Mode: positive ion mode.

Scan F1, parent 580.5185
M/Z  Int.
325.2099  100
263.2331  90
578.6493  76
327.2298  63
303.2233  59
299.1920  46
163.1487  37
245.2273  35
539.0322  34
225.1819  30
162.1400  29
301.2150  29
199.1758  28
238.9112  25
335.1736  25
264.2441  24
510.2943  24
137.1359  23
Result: Low-mass fragments fit 163.1487 C12H19+. RT = 10.1 min

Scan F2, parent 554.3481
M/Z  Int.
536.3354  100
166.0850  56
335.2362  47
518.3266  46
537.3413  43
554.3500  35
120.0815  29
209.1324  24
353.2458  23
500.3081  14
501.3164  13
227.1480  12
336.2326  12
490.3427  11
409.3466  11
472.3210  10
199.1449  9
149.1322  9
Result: Tentative composition C33H48NO6+. Likely class: Steroids and steroid derivatives. Confidence 0.57. RT = 4.6 min.
Peak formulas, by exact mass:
  554.3500 = precursor
  536.3354 = C33H46NO5+
  518.3266 = C33H44NO4+
  472.3210 = C32H42NO2+
  409.3466 = C29H45O+
  336.2326 = C23H30NO+
  335.2362 = C24H31O+
  209.1324 = C16H17+
  149.1322 = C11H17+
  120.0815 = C8H10N+

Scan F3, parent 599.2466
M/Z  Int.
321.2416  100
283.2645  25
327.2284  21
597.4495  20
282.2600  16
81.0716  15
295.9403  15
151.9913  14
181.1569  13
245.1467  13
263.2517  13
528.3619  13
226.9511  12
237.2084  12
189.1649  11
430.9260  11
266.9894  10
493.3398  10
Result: Unknown. RT = 9.5 min

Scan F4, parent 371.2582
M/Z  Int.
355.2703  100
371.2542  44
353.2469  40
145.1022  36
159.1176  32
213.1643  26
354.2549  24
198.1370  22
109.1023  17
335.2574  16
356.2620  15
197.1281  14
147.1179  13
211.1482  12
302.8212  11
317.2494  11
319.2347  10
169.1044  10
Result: Composition C24H35O3+; not identified further. Confidence 0.98. RT = 8.5 min.
Peak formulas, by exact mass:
  354.2549 = C24H34O2+•
  353.2469 = C24H33O2+
  317.2494 = C21H33O2+
  213.1643 = C16H21+
  211.1482 = C16H19+
  159.1176 = C12H15+
  147.1179 = C11H15+
  145.1022 = C11H13+
  109.1023 = C8H13+

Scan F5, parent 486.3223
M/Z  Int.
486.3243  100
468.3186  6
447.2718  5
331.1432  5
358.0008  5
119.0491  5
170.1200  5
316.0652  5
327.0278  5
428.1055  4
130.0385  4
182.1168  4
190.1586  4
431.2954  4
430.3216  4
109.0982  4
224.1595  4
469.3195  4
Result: Tentative composition C29H44NO5+. RT = 3.9 min

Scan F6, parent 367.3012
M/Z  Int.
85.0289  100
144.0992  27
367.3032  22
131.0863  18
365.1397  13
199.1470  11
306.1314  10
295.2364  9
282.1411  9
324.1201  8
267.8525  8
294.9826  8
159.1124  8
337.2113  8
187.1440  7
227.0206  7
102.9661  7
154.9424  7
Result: Low-mass fragments fit 131.0863 C10H11+, 85.0289 C4H5O2+. RT = 5.3 min

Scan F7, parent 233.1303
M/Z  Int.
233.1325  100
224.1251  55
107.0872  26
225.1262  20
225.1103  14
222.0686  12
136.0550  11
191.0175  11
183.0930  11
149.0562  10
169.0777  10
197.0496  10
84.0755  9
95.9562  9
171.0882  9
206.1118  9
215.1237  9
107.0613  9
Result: Unassigned. RT = 4.6 min

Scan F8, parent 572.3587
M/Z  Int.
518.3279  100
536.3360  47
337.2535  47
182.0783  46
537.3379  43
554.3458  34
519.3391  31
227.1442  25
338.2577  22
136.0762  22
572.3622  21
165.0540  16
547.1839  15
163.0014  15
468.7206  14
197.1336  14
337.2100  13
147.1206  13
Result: Tentatively Tyr-CA, CC(CCC(=O)NC(Cc1ccc(O)cc1)C(=O)O)C1CCC2C3C(O)CC4CC(O)CCC4(C)C3CC(O)C12C or a related isomer (C33H49NO7, [M+H]+). Confidence 0.58. RT = 4.4 min.
Structure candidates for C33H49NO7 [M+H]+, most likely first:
  20% Tyr-CA, CC(CCC(=O)NC(Cc1ccc(O)cc1)C(=O)O)C1CCC2C3C(O)CC4CC(O)CCC4(C)C3CC(O)C12C
  80% not listed
Peak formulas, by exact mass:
  572.3622 = precursor
  554.3458 = C33H48NO6+
  536.3360 = C33H46NO5+
  518.3279 = C33H44NO4+
  337.2535 = C24H33O+
  227.1442 = C16H19O+
  197.1336 = C15H17+
  165.0540 = C9H9O3+
  136.0762 = C8H10NO+

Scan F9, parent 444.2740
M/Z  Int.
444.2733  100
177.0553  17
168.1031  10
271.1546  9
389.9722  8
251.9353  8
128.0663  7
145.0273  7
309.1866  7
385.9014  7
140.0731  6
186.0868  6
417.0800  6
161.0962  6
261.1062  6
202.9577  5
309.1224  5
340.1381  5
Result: Tentative composition C26H38NO5+. RT = 3.5 min

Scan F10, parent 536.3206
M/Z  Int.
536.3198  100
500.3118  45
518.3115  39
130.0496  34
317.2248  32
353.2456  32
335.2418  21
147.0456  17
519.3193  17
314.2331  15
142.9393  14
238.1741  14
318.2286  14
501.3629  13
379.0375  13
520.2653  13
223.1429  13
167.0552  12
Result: Mass differences fit H2O to 518.3115. Low-mass fragments fit 130.0496 C5H8NO3+. RT = 3.8 min

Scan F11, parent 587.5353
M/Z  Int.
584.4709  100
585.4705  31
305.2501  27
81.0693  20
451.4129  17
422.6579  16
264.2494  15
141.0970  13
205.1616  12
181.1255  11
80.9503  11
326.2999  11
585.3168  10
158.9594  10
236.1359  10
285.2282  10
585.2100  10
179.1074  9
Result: Low-mass fragments fit 81.0693 C6H9+. RT = 9.8 min

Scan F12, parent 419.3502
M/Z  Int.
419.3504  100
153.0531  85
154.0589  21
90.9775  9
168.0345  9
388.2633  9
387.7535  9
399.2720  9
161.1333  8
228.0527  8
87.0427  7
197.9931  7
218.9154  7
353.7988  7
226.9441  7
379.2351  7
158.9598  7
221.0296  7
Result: Tentative composition C27H47O3+. This scan alone may not settle the call. Much of the strong signal is not assigned to this ion. RT = 8.9 min

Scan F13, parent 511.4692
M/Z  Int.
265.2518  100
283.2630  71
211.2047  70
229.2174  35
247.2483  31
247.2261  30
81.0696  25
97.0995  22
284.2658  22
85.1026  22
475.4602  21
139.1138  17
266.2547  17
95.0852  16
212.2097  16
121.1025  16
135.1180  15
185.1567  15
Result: Composition C32H63O4+; not identified further. This scan alone may not settle the call. Confidence 0.93. RT = 10.0 min.
Peak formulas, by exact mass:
  283.2630 = C18H35O2+
  265.2518 = C18H33O+
  247.2261 = C14H31O3+
  229.2174 = C14H29O2+
  211.2047 = C14H27O+
  135.1180 = C10H15+
  95.0852 = C7H11+
  81.0696 = C6H9+

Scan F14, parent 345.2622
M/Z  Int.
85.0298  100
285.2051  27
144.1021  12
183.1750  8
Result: Tentative composition C19H37O5+. RT = 5.1 min

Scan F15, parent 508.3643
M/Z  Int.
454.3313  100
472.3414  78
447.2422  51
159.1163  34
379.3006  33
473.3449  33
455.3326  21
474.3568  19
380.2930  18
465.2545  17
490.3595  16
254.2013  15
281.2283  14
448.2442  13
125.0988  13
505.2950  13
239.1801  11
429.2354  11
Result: Tentative composition C29H50NO6+. Confidence 0.80. RT = 4.9 min.
Peak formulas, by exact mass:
  472.3414 = C29H46NO4+
  454.3313 = C29H44NO3+
  380.2930 = C23H40O4+•
  379.3006 = C27H39O+
  239.1801 = C18H23+
  159.1163 = C12H15+

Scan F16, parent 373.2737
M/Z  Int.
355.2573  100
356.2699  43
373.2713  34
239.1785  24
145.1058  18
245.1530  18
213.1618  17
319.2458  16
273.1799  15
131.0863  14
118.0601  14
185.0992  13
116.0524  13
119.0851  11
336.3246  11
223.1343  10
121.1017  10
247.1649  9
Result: Composition C24H37O3+; not identified further. RT = 9.3 min

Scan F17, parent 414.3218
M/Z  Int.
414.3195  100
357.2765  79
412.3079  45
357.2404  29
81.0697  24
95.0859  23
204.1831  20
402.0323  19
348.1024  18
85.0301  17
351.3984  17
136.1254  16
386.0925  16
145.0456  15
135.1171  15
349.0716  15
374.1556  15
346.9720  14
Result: Tentative composition C23H44NO5+. This spectrum alone may not be enough to confirm it. Much of the strong signal is not assigned to this ion. RT = 5.2 min

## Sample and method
Species: Homo sapiens
MS platform: impact
Preparation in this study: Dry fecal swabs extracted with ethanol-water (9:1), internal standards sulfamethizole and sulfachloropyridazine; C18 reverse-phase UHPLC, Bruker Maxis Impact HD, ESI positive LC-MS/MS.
Clinical group: healthy
Time: day 0
Extract: ethanol-water (9:1)
Material: feces
Method: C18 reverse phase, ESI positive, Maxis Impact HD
Data set: Malawi Legume Study
Repository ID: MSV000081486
